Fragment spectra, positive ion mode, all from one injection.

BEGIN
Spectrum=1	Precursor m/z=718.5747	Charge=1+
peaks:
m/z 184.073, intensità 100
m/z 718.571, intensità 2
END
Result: Likely the lipid PC O-32:1 (C40H80NO7P, [M+H]+). (p = 0.87).
Assigned peaks: 718.571: C40H81NO7P+ precursor; 184.073: C5H15NO4P+

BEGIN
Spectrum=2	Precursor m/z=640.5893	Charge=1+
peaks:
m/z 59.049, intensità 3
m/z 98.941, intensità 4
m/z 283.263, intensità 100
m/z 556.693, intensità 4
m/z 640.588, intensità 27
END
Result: Ion formula probably C39H78NO5+.
Assigned peaks: 640.588: C39H78NO5+ precursor; 283.263: C18H35O2+

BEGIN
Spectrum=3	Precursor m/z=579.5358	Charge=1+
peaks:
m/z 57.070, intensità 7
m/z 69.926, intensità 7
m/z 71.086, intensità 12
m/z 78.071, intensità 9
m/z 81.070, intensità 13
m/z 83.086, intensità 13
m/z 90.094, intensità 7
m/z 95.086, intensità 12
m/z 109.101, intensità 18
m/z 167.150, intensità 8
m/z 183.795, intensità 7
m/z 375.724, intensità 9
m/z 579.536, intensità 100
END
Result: Ion formula probably C37H71O4+. (p = 0.55).
Assigned peaks: 579.536: C37H71O4+ precursor; 109.101: C8H13+; 95.086: C7H11+; 83.086: C6H11+; 81.070: C6H9+; 71.086: C5H11+; 57.070: C4H9+

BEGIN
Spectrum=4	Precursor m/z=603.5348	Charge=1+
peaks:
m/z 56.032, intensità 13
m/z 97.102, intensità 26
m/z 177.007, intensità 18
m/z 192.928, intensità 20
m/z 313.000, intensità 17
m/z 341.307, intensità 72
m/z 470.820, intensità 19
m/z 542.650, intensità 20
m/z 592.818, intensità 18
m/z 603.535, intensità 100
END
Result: Ion formula probably C39H71O4+.

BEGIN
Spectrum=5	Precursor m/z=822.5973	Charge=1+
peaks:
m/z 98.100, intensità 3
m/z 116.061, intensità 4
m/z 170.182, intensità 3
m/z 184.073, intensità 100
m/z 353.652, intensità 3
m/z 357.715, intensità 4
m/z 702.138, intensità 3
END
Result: Ion formula probably C47H85NO8P+. This scan alone may not settle the call. (p = 0.69).
Assigned peaks: 184.073: C5H15NO4P+

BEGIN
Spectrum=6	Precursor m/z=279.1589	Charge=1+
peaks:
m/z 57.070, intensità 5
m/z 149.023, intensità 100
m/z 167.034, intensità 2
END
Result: Tentatively MEHP, CCCCC(CC)COC(=O)c1ccccc1C(=O)O (C16H22O4, [M+H]+). Likely class: Benzene and substituted derivatives. (p = 0.66).
Assigned peaks: 149.023: C8H5O3+; 57.070: C4H9+
Candidates for C16H22O4 [M+H]+, with the chance of each: MEHP, CCCCC(CC)COC(=O)c1ccccc1C(=O)O, p=66%; Octyl hydrogen phthalate, CCCCCCCCOC(=O)c1ccccc1C(=O)O, p=4%; not listed, p=30%

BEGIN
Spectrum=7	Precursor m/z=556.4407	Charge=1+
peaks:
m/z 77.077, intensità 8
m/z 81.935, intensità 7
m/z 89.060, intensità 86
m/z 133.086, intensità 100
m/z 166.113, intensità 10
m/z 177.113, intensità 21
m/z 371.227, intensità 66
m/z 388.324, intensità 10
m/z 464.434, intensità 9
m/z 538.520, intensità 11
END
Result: [M+NH4]+ of C28H58O9; probably Octaethylene glycol monododecyl ether, CCCCCCCCCCCCOCCOCCOCCOCCOCCOCCOCCOCCO or a near isomer. Likely class: Organooxygen compounds. (p = 0.74).
Assigned peaks: 371.227: C16H35O9+; 177.113: C8H17O4+; 133.086: C6H13O3+; 89.060: C4H9O2+
Candidates for C28H58O9 [M+NH4]+, with the chance of each: Octaethylene glycol monododecyl ether, CCCCCCCCCCCCOCCOCCOCCOCCOCCOCCOCCOCCO, p=74%; not listed, p=26%

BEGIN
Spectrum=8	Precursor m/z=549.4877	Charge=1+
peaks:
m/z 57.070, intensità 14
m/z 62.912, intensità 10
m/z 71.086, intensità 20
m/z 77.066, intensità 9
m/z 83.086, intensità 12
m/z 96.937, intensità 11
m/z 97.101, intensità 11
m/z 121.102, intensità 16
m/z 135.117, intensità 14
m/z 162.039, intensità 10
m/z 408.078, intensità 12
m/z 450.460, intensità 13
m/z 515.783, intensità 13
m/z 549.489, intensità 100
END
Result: Ion formula probably C35H65O4+. (p = 0.55).
Assigned peaks: 549.489: C35H65O4+ precursor; 135.117: C10H15+; 121.102: C9H13+; 97.101: C7H13+; 83.086: C6H11+; 71.086: C5H11+; 57.070: C4H9+

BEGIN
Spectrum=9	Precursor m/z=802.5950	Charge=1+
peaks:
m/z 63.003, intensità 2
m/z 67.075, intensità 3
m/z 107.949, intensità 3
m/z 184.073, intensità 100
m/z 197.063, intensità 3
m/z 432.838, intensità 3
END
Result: Likely the lipid PC 36:2;O (C44H84NO9P, [M+H]+). (p = 0.80).
Assigned peaks: 184.073: C5H15NO4P+

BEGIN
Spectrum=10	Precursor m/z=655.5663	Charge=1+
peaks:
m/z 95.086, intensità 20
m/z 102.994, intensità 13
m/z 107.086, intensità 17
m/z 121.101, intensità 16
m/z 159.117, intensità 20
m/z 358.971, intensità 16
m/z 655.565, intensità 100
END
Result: Ion formula probably C43H75O4+. Likely class: Glycerolipids. (p = 0.80).
Assigned peaks: 655.565: C43H75O4+ precursor; 159.117: C12H15+; 121.101: C9H13+; 107.086: C8H11+; 95.086: C7H11+

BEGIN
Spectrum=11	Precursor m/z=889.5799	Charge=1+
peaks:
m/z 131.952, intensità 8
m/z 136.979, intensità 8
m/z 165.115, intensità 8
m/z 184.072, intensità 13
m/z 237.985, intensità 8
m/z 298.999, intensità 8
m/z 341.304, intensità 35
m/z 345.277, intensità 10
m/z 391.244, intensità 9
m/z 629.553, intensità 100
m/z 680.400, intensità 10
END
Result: C47H86O13P+; most likely C47H85O13P as [M+H]+. No structure assigned. Likely class: Glycerophospholipids. (p = 0.89).
Assigned peaks: 629.553: C41H73O4+; 184.072: C9H12O4+•

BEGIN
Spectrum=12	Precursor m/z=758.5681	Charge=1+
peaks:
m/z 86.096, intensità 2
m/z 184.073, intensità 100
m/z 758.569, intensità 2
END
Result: C42H81NO8P+; most likely C42H80NO8P as [M+H]+. No structure assigned. Likely class: Glycerophospholipids. (p = 0.89).
Assigned peaks: 758.569: C42H81NO8P+ precursor; 184.073: C5H15NO4P+

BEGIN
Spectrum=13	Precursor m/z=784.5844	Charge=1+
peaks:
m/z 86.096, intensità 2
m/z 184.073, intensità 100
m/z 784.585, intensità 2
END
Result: Likely the lipid PC 36:3 (C44H82NO8P, [M+H]+). (p = 0.79).
Assigned peaks: 784.585: C44H83NO8P+ precursor; 184.073: C5H15NO4P+

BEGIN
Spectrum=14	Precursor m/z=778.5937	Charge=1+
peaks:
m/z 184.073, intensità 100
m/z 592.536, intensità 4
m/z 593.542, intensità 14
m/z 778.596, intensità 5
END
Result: Ion formula probably C42H85NO9P+. Likely class: Glycerophospholipids. (p = 0.64).
Assigned peaks: 778.596: C42H85NO9P+ precursor; 184.073: C5H15NO4P+

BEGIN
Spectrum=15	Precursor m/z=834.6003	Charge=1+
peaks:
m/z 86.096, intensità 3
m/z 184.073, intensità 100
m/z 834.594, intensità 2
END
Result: Likely the lipid PC 40:6 (C48H84NO8P, [M+H]+). (p = 0.88).
Assigned peaks: 834.594: C48H85NO8P+ precursor; 184.073: C5H15NO4P+

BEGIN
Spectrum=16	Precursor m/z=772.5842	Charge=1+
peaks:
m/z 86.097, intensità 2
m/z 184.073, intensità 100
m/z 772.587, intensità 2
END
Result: Ion formula probably C43H83NO8P+.
Assigned peaks: 772.587: C43H83NO8P+ precursor; 184.073: C5H15NO4P+

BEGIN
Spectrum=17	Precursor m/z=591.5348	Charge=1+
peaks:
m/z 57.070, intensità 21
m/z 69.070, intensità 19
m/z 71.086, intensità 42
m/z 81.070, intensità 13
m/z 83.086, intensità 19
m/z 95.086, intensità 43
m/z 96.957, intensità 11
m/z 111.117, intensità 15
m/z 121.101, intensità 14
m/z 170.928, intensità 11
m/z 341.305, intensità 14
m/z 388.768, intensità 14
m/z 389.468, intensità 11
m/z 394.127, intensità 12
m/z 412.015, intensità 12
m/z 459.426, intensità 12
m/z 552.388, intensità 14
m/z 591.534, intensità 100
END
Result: Ion formula probably C38H71O4+. (p = 0.89).
Assigned peaks: 591.534: C38H71O4+ precursor; 341.305: C21H41O3+; 121.101: C9H13+; 111.117: C8H15+; 95.086: C7H11+; 83.086: C6H11+; 81.070: C6H9+; 71.086: C5H11+; 69.070: C5H9+; 57.070: C4H9+

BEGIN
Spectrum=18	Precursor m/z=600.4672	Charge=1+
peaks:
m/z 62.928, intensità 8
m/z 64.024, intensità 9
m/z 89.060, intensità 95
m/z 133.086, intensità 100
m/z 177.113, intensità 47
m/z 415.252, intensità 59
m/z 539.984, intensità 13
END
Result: [M+NH4]+ of C30H62O10; probably Polidocanol, CCCCCCCCCCCCOCCOCCOCCOCCOCCOCCOCCOCCOCCO or a near isomer. Likely class: Organooxygen compounds. (p = 0.84).
Assigned peaks: 415.252: C18H39O10+; 177.113: C8H17O4+; 133.086: C6H13O3+; 89.060: C4H9O2+
Candidates for C30H62O10 [M+NH4]+, with the chance of each: Polidocanol, CCCCCCCCCCCCOCCOCCOCCOCCOCCOCCOCCOCCOCCO, p=84%; not listed, p=16%

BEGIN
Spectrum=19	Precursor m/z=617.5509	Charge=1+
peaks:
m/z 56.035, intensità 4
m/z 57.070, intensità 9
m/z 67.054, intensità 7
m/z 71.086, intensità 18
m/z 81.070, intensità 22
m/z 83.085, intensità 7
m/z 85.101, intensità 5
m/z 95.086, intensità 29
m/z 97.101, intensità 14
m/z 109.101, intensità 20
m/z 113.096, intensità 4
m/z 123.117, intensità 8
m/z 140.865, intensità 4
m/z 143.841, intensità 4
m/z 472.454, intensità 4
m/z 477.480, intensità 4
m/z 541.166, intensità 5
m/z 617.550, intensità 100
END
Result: Ion formula probably C40H73O4+.
Assigned peaks: 617.550: C40H73O4+ precursor; 123.117: C9H15+; 113.096: C7H13O+; 109.101: C8H13+; 97.101: C7H13+; 95.086: C7H11+; 85.101: C6H13+; 83.085: C6H11+; 81.070: C6H9+; 71.086: C5H11+; 67.054: C5H7+; 57.070: C4H9+

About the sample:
Source: Homo sapiens
Instrument: Thermo Q Exactive Orbitrap
Preparation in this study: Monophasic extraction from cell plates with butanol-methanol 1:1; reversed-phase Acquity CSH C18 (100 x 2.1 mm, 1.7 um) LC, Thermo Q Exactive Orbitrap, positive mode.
Extract: butanol-methanol 1:1
Material: prostate cancer cells
Genotype: THEM6 knockout 1 (CRISPR)
Strain: 22Rv1
Sample: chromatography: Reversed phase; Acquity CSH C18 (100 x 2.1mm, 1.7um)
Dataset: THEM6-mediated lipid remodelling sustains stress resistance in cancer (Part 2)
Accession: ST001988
